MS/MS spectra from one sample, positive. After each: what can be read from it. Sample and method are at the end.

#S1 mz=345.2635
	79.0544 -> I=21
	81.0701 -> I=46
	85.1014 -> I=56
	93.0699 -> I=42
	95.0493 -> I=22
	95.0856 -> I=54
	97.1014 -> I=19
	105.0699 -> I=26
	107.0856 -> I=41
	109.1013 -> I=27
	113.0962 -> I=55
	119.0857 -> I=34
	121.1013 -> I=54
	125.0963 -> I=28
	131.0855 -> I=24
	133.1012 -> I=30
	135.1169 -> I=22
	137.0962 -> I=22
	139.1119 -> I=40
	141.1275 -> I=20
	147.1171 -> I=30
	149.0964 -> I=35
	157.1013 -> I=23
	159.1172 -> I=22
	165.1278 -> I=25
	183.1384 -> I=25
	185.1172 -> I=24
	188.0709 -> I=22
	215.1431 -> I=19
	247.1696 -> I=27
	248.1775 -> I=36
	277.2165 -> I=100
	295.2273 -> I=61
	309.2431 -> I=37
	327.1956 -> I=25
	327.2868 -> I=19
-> Precursor loses 2 H2O to 309.2431. A weak lead: FA 18:1;O3 methyl ester, C19H36O5, [M+H]+. Observed at 584 s.

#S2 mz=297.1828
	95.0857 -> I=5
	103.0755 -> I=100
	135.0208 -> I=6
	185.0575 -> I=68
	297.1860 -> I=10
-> Small ions: 103.0755 C5H11O2+. Formula candidates: C13H30O5P+ (score 0.19, explains 91%). Observed at 572 s.

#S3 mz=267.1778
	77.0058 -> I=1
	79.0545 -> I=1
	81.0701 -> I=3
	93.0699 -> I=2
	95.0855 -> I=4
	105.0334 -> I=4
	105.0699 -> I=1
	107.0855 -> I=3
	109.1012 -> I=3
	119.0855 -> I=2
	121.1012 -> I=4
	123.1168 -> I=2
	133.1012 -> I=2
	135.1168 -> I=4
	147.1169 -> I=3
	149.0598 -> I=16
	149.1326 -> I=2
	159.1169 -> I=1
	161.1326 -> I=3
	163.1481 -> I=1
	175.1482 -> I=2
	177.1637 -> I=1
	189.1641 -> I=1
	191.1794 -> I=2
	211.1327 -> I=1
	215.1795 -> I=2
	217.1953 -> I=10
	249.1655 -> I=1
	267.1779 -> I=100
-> Ion formula probably C16H27OS+. A better scan would help confirm this. Observed at 608 s.

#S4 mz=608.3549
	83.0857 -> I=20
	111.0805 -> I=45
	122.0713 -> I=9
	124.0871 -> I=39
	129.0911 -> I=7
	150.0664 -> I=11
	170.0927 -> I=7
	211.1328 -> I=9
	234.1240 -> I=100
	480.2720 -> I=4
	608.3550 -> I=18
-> Small ions: 170.0927 C7H12N3O2+, 129.0911 C7H13O2+, 124.0871 C6H10N3+, 122.0713 C6H8N3+, 111.0805 C7H11O+, 83.0857 C6H11+. Formula candidates: C31H50N3O9+ (score 0.78, explains 98%). Observed at 568 s.

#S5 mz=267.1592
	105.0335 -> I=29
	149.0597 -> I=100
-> Tentatively 2-(2-butoxyethoxy)ethyl benzoate, CCCCOCCOCCOC(=O)c1ccccc1 (C15H22O4, [M+H]+). Observed at 605 s.
Candidates for C15H22O4 [M+H]+, with the chance of each: 2-(2-butoxyethoxy)ethyl benzoate, CCCCOCCOCCOC(=O)c1ccccc1 70% | not listed 30%

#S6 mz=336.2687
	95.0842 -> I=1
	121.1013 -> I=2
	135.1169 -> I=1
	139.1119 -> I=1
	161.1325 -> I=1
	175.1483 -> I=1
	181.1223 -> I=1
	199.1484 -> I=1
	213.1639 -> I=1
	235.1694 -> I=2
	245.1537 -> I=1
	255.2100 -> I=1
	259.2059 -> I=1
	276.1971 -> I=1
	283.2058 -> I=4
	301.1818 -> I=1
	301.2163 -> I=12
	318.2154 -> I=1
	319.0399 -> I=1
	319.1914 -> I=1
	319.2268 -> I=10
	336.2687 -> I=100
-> Small ions: 135.1169 C10H15+, 121.1013 C9H13+. Observed at 587 s.

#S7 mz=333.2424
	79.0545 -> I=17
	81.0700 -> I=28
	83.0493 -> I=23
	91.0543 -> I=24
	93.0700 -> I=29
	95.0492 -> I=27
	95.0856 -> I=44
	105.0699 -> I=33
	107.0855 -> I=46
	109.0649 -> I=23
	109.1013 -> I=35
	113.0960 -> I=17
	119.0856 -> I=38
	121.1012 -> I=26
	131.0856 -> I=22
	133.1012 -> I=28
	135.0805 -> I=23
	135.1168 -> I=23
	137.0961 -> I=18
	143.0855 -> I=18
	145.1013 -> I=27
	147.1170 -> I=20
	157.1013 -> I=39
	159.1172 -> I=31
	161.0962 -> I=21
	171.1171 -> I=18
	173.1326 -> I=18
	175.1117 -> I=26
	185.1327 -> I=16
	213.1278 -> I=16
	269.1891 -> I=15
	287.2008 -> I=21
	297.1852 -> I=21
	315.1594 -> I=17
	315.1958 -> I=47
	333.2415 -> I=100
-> Precursor loses C2H6O to 287.2008. Ion formula C21H33O3+; adduct and structure open. Observed at 557 s.

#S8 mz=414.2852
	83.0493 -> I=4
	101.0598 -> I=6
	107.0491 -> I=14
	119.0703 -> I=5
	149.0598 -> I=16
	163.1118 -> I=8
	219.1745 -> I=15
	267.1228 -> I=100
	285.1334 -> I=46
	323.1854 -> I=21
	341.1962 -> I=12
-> Ion formula C22H40NO6+; adduct and structure open. Much of the strong signal is not assigned to this ion. Observed at 567 s.

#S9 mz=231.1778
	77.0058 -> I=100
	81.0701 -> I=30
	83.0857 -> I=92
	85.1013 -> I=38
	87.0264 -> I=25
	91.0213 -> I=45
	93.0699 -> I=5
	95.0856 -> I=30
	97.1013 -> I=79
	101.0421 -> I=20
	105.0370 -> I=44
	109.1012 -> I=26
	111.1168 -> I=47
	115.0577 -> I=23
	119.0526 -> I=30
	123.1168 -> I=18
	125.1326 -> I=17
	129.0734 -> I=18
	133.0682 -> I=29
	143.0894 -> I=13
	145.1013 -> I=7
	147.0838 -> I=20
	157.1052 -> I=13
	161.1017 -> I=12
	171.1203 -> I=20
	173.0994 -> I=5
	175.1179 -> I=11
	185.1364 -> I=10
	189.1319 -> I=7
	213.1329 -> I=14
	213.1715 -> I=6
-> Small ions: 125.1326 C9H17+, 111.1168 C8H15+, 97.1013 C7H13+, 85.1013 C6H13+, 83.0857 C6H11+. Formula candidates: C13H27OS+ (score 0.84, explains 100%). The first would be C13H26OS as [M+H]+. Observed at 590 s.

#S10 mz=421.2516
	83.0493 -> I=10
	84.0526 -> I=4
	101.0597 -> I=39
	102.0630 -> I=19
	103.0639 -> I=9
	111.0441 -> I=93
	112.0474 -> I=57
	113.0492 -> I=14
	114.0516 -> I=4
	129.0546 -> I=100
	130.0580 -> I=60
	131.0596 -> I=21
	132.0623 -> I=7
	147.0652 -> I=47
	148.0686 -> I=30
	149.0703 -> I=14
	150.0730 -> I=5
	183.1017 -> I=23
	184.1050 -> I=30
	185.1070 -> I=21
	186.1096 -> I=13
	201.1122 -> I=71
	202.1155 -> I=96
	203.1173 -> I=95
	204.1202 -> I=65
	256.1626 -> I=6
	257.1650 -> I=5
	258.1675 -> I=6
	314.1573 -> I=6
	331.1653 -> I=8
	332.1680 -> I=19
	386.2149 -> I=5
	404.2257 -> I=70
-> Likely magnesium adduct ion: MgC18H39NO8+. Observed at 576 s.

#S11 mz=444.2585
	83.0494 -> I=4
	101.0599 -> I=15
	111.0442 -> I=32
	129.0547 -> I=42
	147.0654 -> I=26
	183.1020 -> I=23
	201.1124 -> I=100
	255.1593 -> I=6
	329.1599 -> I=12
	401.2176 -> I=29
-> Ion formula probably C20H39NNaO8+. Another ion of the same compound would help confirm this. Observed at 577 s.

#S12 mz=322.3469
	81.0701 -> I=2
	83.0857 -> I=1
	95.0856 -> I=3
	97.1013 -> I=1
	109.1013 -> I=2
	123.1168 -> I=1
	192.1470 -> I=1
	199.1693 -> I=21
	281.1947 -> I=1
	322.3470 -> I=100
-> Ion formula probably C22H44N+. Another ion of the same compound would help confirm this. Observed at 601 s.

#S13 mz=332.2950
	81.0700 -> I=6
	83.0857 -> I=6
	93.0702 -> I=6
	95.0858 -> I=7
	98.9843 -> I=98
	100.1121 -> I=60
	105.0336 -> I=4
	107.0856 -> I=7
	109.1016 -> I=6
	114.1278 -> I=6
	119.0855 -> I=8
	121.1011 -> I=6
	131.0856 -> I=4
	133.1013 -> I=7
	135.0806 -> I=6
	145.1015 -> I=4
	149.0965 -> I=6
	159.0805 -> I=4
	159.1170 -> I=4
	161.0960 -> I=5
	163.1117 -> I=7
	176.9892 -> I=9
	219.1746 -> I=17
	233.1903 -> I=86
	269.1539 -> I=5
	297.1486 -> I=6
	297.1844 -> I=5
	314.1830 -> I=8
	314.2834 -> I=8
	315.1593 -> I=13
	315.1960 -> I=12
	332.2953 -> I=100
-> Likely formula C22H37NO ([M+H]+, ion C22H38NO+). Observed at 566 s.

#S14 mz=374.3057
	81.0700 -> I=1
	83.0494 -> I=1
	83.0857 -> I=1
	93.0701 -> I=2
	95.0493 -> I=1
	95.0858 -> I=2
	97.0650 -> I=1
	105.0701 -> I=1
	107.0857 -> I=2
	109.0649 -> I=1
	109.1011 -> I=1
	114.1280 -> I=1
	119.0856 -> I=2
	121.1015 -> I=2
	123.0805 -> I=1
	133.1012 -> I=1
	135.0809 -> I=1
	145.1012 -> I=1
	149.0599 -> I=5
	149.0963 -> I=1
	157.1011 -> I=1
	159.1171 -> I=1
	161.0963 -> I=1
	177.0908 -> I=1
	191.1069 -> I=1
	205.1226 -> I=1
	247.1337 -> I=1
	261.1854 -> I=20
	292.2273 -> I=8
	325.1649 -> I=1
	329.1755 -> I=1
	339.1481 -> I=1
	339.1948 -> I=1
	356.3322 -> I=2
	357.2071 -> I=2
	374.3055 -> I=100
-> Likely formula C24H39NO2 ([M+H]+, ion C24H40NO2+). Observed at 571 s.

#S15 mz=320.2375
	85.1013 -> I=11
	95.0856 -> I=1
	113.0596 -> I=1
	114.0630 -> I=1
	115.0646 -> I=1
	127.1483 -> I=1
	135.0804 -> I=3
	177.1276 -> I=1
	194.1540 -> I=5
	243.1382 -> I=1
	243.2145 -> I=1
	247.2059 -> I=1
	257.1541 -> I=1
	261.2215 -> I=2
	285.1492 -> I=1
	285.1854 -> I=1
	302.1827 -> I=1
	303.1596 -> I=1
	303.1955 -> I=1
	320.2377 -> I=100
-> Small ions: 127.1483 C9H19+, 113.0596 C6H9O2+, 95.0856 C7H11+, 85.1013 C6H13+. Observed at 563 s.

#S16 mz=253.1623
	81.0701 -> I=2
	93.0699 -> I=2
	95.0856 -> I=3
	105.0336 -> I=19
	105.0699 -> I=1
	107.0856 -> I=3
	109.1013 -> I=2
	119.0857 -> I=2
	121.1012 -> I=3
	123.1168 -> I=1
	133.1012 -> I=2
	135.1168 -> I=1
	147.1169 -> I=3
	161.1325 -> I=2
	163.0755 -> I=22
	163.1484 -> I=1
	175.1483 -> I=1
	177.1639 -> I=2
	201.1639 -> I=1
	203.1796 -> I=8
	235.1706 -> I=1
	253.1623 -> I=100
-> Small ions: 147.1169 C11H15+, 133.1012 C10H13+, 121.1012 C9H13+, 119.0857 C9H11+, 109.1013 C8H13+, 107.0856 C8H11+, 95.0856 C7H11+, 81.0701 C6H9+. Observed at 572 s.

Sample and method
Source given for the study: environmental samples
Instrument: Q Exactive
Study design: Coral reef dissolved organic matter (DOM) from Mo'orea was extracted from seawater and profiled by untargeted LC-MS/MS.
Setting: coral reef, Mo'orea
Method: Q Exactive LC-MS/MS, PPL extract
Material: seawater DOM (PPL extract)
Title: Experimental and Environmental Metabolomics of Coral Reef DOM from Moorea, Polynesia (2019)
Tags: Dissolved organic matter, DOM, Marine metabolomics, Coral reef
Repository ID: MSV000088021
